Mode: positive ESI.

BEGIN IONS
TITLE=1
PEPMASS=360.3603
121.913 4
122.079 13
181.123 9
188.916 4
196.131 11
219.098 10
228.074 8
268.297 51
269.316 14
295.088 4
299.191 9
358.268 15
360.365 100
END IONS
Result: Likely Cetalkonium, CCCCCCCCCCCCCCCC[N+](C)(C)Cc1ccccc1 or a close isomer (C25H46N, [M]+). RT 420 s.

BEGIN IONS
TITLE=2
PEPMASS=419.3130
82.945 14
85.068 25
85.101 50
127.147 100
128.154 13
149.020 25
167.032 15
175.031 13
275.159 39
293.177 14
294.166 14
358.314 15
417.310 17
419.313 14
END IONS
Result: Low-mass fragments fit 127.147 C9H19+, 85.101 C6H13+. RT 524 s.

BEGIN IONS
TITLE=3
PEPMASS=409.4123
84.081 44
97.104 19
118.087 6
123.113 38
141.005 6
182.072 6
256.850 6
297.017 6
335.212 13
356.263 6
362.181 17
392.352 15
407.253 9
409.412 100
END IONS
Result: Low-mass fragments fit 118.087 C5H12NO2+, 84.081 C5H10N+. Commonly read as 84.081 (lysine or pipecolate immonium), though other structures fit. RT 382 s.

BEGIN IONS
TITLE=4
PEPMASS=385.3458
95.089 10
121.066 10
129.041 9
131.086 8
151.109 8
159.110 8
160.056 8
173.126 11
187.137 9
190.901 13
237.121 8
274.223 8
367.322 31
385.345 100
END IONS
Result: Not annotated. RT 518 s.

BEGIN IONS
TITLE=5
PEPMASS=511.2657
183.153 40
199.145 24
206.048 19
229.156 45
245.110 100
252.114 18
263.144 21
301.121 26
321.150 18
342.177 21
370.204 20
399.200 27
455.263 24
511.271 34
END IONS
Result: Unknown. RT 264 s.

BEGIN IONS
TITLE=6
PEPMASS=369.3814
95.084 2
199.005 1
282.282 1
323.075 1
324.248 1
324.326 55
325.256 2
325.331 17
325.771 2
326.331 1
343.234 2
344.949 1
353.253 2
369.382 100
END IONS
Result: C23H49N2O+; most likely C23H48N2O as [M+H]+. No structure assigned. A better scan would help confirm this. (p = 0.71). RT 387 s.
Annotated peaks: 369.382 precursor; 324.326 C21H42NO+ (loss of C2H7N)
Possible structures for C23H48N2O [M+H]+ (probability): Stearamidopropyl dimethylamine, CCCCCCCCCCCCCCCCCC(=O)NCCCN(C)C 22%; N-[3-(dimethylamino)propyl]-16-methylheptadecanamide, CC(C)CCCCCCCCCCCCCCC(=O)NCCCN(C)C 6%; N-[1-(dimethylamino)propan-2-yl]octadecanamide, CCCCCCCCCCCCCCCCCC(=O)NC(C)CN(C)C 3%; none of these 69%

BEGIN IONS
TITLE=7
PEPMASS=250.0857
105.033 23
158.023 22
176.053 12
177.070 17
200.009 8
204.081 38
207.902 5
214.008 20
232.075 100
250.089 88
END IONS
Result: [M+H]+ of C16H11NO2; best candidate, uncertain: 2-Cyano-3,3-diphenylacrylic acid, N#CC(C(=O)O)=C(c1ccccc1)c1ccccc1. (p = 0.65). RT 441 s.
Annotated peaks: 232.075 C16H10NO+ (loss of H2O); 204.081 C15H10N+ (loss of CH2O2); 177.070 C14H9+ (loss of C2H3NO2); 105.033 C7H5O+
Possible structures for C16H11NO2 [M+H]+ (probability): 2-Cyano-3,3-diphenylacrylic acid, N#CC(C(=O)O)=C(c1ccccc1)c1ccccc1 65%; none of these 35%

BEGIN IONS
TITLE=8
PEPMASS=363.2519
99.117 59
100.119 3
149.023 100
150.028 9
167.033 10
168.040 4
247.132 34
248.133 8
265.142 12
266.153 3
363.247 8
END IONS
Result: Tentatively Diheptyl phthalate, CCCCCCCOC(=O)c1ccccc1C(=O)OCCCCCCC or a related isomer (C22H34O4, [M+H]+). Class: Benzene and substituted derivatives. (p = 0.65). RT 479 s.
Annotated peaks: 265.142 C15H21O4+ (loss of C7H14); 247.132 C15H19O3+; 167.033 C8H7O4+; 149.023 C8H5O3+; 99.117 C7H15+
Possible structures for C22H34O4 [M+H]+ (probability): Diisoheptyl phthalate, CC(C)CCCCOC(=O)c1ccccc1C(=O)OCCCCC(C)C 24%; Diheptyl phthalate, CCCCCCCOC(=O)c1ccccc1C(=O)OCCCCCCC 13%; bis(4-methylhexyl) benzene-1,2-dicarboxylate, CCC(C)CCCOC(=O)c1ccccc1C(=O)OCCCC(C)CC 8%; bis(4,4-dimethylpentyl) benzene-1,2-dicarboxylate, CC(C)(C)CCCOC(=O)c1ccccc1C(=O)OCCCC(C)(C)C 6%; bis(2,4-dimethylpentan-3-yl) benzene-1,2-dicarboxylate, CC(C)C(OC(=O)c1ccccc1C(=O)OC(C(C)C)C(C)C)C(C)C 4%; none of these 45%

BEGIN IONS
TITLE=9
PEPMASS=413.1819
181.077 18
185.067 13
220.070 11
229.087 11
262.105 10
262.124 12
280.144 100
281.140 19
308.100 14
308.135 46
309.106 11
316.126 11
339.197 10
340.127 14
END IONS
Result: Precursor loses C5H8O4 to 281.140. Candidate ion formulas, none certain: C21H25N4O5+, score 0.45; C19H30N2O6P+, score 0.27. RT 276 s.

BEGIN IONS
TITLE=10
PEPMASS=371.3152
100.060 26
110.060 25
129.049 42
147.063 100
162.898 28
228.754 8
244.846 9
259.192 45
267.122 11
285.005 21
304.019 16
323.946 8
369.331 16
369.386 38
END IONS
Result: Ion formula probably C22H43O4+. Much of the strong signal is not assigned to this ion. RT 506 s.

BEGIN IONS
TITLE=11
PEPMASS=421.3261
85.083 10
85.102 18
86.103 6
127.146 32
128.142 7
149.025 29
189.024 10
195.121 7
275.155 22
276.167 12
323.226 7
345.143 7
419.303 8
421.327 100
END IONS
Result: Low-mass fragments fit 128.142 C8H18N+, 127.146 C9H19+, 85.102 C6H13+. RT 522 s.

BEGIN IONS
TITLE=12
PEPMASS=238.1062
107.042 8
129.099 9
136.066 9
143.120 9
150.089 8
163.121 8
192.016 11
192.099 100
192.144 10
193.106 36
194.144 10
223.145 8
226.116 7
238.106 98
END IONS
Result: Ion formula probably C12H16NO4+. A better scan would help confirm this. RT 72 s.

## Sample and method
Sample origin: Staphylococcus epidermidis
Mass spectrometer: maXis
Preparation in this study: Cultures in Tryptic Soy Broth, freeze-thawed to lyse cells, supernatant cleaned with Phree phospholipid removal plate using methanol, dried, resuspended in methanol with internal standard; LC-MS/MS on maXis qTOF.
Medium: Tryptic Soy Broth
Extract: methanol
Setting: healthy human skin isolate
Material: bacterial culture supernatant extract
Study: Staphylococcus healthy skin isolates
MassIVE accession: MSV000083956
